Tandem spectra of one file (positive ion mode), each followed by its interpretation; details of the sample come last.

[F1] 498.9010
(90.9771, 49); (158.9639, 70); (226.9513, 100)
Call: Reads as salt cluster ion (C7H3O10F6Na6+). Retention time: 1.8 min.

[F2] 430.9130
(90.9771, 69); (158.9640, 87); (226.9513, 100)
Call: Likely inorganic or metal-containing ion. Retention time: 1.8 min.

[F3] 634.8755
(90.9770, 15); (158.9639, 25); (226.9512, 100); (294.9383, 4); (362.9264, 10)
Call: Likely inorganic or metal-containing ion. Retention time: 1.8 min.

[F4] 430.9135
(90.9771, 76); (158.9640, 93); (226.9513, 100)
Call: Likely inorganic or metal-containing ion. Retention time: 1.8 min.

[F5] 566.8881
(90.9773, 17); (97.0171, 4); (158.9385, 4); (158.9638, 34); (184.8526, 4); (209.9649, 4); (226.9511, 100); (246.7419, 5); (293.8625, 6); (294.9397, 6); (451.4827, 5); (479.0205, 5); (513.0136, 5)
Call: Likely inorganic or metal-containing ion. Retention time: 1.8 min.

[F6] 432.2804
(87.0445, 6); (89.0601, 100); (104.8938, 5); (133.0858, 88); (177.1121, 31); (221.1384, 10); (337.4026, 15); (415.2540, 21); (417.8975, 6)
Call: Fragment formulas: 415.2540 C18H39O10+, 177.1121 C8H17O4+, 133.0858 C6H13O3+, 89.0601 C4H9O2+. [M+NH4]+ of C18H38O10, probably Nonaethylene glycol, OCCOCCOCCOCCOCCOCCOCCOCCOCCO. Class: Organooxygen compounds. Retention time: 3.9 min.
Ranked candidates for C18H38O10 [M+NH4]+: Nonaethylene glycol, OCCOCCOCCOCCOCCOCCOCCOCCOCCO (0.87); something else (0.13)

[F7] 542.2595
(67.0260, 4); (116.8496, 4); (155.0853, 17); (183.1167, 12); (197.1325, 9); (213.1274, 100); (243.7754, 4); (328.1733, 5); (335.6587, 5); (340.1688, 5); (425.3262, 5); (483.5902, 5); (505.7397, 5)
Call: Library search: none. Ranked ion formulas (unconfirmed): C26H40NO11+, score 0.49. By mass alone: 155.0853 C12H11+. Retention time: 4.8 min.

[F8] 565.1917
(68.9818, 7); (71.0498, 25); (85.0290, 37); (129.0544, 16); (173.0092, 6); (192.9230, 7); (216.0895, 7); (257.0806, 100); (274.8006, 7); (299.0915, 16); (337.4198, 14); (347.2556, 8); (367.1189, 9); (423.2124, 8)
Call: Main product ions: 367.1189 C21H19O6+, 299.0915 C17H15O5+, 257.0806 C15H13O4+, 129.0544 C6H9O3+, 85.0290 C4H5O2+, 71.0498 C4H7O+. [M+H]+ of C27H32O13; a weak lead is CC1OC(OCC2OC(Oc3cc(O)c4c(c3)OC(c3ccccc3)CC4=O)C(O)C(O)C2O)C(O)C(O)C1O or something close to it. Class: Flavonoids. Retention time: 5.4 min.
Ranked candidates for C27H32O13 [M+H]+: CC1OC(OCC2OC(Oc3cc(O)c4c(c3)OC(c3ccccc3)CC4=O)C(O)C(O)C2O)C(O)C(O)C1O (0.33); Pinocembrin 7-rhamnosylglucoside, CC1OC(OC2C(Oc3cc(O)c4c(c3)OC(c3ccccc3)CC4=O)OC(CO)C(O)C2O)C(O)C(O)C1O (0.11); something else (0.56)

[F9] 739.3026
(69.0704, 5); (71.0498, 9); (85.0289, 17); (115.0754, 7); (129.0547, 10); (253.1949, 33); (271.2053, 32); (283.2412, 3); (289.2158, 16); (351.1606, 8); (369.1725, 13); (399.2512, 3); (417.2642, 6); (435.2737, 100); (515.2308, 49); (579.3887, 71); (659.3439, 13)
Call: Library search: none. No formula scored well. Mass differences fit SO3 to 659.3439. By mass alone: 115.0754 C6H11O2+, 85.0289 C4H5O2+, 71.0498 C4H7O+. Retention time: 5.8 min.

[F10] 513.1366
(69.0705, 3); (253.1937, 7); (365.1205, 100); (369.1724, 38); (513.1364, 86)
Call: Ion C24H26NaO11+, likely [M+Na]+ of C24H26O11; structure open. Class: Carboxylic acids and derivatives. Retention time: 6.1 min.
Ranked candidates for C24H26O11 [M+Na]+: O=C(O)c1ccccc1C(=O)OCCOCCOC(=O)c1ccccc1C(=O)OCCOCCO (in silico) (0.18); O=C(O)c1ccccc1C(=O)OCCOCCOCCOCCOC(=O)c1ccccc1C(=O)O (0.03); something else (0.79)

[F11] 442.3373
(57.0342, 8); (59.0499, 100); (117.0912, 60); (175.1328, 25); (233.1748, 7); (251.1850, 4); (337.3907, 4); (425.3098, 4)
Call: Main product ions: 251.1850 C12H27O5+, 233.1748 C12H25O4+, 175.1328 C9H19O3+, 117.0912 C6H13O2+, 59.0499 C3H7O+, 57.0342 C3H5O+. [M+NH4]+ of C21H44O8, probably PPG (7), CC(O)COC(C)COC(C)COC(C)COC(C)COC(C)COC(C)CO. Retention time: 6.2 min.
Ranked candidates for C21H44O8 [M+NH4]+: PPG (7), CC(O)COC(C)COC(C)COC(C)COC(C)COC(C)COC(C)CO (0.86); CC(O)COCC(C)OCC(C)OCC(C)OCC(C)OCC(C)OCC(C)O (0.03); something else (0.11)

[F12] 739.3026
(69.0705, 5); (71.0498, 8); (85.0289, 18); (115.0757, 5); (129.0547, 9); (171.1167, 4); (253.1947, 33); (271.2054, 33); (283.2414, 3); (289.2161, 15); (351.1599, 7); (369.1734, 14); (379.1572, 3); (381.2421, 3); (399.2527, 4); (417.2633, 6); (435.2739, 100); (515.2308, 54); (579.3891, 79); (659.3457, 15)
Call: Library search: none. No formula scored well. Mass differences fit SO3 to 659.3457. By mass alone: 129.0547 C6H9O3+, 115.0757 C6H11O2+, 85.0289 C4H5O2+, 71.0498 C4H7O+. Retention time: 6.3 min.

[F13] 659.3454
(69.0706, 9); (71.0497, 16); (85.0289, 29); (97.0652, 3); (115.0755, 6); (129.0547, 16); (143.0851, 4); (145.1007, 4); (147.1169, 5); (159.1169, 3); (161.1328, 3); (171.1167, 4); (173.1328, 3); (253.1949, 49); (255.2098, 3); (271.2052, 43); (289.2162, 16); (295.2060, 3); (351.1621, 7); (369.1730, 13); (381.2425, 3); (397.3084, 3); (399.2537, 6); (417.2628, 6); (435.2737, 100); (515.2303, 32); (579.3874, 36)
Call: Main product ions: 435.2737 C25H39O6+, 271.2052 C19H27O+, 253.1949 C19H25+. [M+H]+ of C33H54O11S; a weak lead is CC1CCC2(OC1)OC1CC3C4CCC5CC(O)CC(OC6OC(C)C(OS(=O)(=O)O)C(O)C6O)C5(C)C4CCC3(C)C1C2C or something close to it. Class: Steroids and steroid derivatives. Retention time: 6.5 min.
Ranked candidates for C33H54O11S [M+H]+: CC1CCC2(OC1)OC1CC3C4CCC5CC(O)CC(OC6OC(C)C(OS(=O)(=O)O)C(O)C6O)C5(C)C4CCC3(C)C1C2C (0.13); CC1CCC2(OC1)OC1CC3C4CCC5CC(OS(=O)(=O)O)CC(OC6OC(C)C(O)C(O)C6O)C5(C)C4CCC3(C)C1C2C (in silico) (0.03); something else (0.84)

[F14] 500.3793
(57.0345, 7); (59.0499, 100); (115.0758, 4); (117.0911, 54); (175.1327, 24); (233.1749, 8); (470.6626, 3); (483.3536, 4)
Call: Fragments: 175.1327 C9H19O3+, 117.0911 C6H13O2+, 59.0499 C3H7O+. [M+NH4]+ of C24H50O9, probably PPG (8), CC(O)COC(C)COC(C)COC(C)COC(C)COC(C)COC(C)COC(C)CO. Class: Organooxygen compounds. Retention time: 6.6 min.
Ranked candidates for C24H50O9 [M+NH4]+: PPG (8), CC(O)COC(C)COC(C)COC(C)COC(C)COC(C)COC(C)COC(C)CO (0.72); CC(O)COC(C)COC(C)COC(C)COCC(C)OCC(C)OCC(C)OCC(C)O (0.06); something else (0.22)

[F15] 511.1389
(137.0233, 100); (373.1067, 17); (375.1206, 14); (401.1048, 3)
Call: Assigned ions: 373.1067 C23H17O5+, 137.0233 C7H5O3+. Best ion formula, uncertain: C30H23O8+. Retention time: 6.7 min.
Ranked candidates: O=C1c2ccc(O)cc2OC(c2ccc(O)cc2)C1C1C(=O)c2ccc(O)cc2OC1c1ccc(O)cc1 as [M+H]+ (0.17); O=C(c1ccc(O)cc1O)C1C(c2ccc(O)cc2)OC(c2ccc(O)cc2)C1C(=O)c1ccc(O)cc1O as [M+H-H2O]+ (0.03); something else (0.80)

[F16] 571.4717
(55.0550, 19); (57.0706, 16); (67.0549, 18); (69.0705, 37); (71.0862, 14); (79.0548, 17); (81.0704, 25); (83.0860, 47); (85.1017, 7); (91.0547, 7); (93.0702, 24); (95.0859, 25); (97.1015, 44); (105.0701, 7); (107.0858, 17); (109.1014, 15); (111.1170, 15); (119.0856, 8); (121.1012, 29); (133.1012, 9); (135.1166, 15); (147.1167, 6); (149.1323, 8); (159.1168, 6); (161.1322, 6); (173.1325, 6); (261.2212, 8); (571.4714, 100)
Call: Assigned ions: 97.1015 C7H13+, 83.0860 C6H11+, 69.0705 C5H9+. Best ion formula, uncertain: C37H63O4+. Retention time: 7.5 min.

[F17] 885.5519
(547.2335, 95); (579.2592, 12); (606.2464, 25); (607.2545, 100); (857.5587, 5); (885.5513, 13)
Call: Fragments: 607.2545 C35H35N4O6+, 547.2335 C33H31N4O4+. [M+H]+ of C55H72N4O6; a weak lead is Pheophytin-b, C=Cc1c(C)c2cc3nc(c4c5[nH]c(cc6nc(cc1[nH]2)C(C=O)=C6CC)c(C)c5C(=O)C4C(=O)OC)C(CCC(=O)OCC=C(C)CCCC(C)CCCC(C)CCCC(C)C)C3C or something close to it. Class: Tetrapyrroles and derivatives. Retention time: 7.6 min.
Ranked candidates for C55H72N4O6 [M+H]+: Pheophytin-b, C=Cc1c(C)c2cc3nc(c4c5[nH]c(cc6nc(cc1[nH]2)C(C=O)=C6CC)c(C)c5C(=O)C4C(=O)OC)C(CCC(=O)OCC=C(C)CCCC(C)CCCC(C)CCCC(C)C)C3C (0.67); something else (0.33)

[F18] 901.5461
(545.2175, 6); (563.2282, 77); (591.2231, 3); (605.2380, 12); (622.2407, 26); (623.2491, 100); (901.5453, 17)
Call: Assigned ions: 623.2491 C35H35N4O7+, 605.2380 C35H33N4O6+, 563.2282 C33H31N4O5+. [M+H]+ of C55H72N4O7; a weak lead is C=CC1=C(C)C2=NC1=CC1=NC(=C(CC)C1=CO)C=c1[nH]c3c(c1C)C(=O)C(O)(C(=O)OC)C=3C1=NC(=C2)C(C)C1CCC(=O)OCC=C(C)CCCC(C)CCCC(C)CCCC(C)C or something close to it. Retention time: 7.8 min.
Ranked candidates for C55H72N4O7 [M+H]+: C=CC1=C(C)C2=NC1=CC1=NC(=C(CC)C1=CO)C=c1[nH]c3c(c1C)C(=O)C(O)(C(=O)OC)C=3C1=NC(=C2)C(C)C1CCC(=O)OCC=C(C)CCCC(C)CCCC(C)CCCC(C)C (0.51); something else (0.49)

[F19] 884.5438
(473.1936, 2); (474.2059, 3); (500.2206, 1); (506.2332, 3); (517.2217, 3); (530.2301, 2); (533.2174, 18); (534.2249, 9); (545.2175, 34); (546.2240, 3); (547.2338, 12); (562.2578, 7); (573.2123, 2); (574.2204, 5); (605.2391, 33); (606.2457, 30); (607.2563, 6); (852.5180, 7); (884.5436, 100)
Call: Best ion formula, uncertain: C55H71N4O6+. The selected precursor is its M+1 isotope peak. Retention time: 7.8 min.

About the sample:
Source: Ochna multiflora
MS platform: Orbitrap Fusion
This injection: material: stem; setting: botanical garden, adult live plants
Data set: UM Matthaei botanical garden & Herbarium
Keywords: Plant peptides
